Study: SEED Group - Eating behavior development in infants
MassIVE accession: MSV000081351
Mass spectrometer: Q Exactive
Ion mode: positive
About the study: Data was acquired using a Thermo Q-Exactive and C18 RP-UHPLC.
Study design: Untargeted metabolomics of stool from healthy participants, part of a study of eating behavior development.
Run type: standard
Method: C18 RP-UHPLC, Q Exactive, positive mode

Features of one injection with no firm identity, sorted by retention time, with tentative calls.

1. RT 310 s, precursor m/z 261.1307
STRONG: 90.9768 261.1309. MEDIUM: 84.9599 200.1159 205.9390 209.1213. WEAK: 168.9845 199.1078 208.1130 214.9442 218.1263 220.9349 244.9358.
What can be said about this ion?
Likely inorganic or metal-containing ion.

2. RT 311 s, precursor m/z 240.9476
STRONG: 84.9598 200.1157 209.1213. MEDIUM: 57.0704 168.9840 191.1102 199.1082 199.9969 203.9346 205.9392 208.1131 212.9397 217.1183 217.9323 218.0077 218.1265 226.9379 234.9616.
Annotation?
Likely inorganic or metal-containing ion. This scan alone may not settle the call.

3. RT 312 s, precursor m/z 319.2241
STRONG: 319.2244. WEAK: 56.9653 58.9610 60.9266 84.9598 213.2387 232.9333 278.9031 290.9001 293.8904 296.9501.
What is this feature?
Best ion formula, uncertain: C20H31O3+. This scan alone may not settle the call.
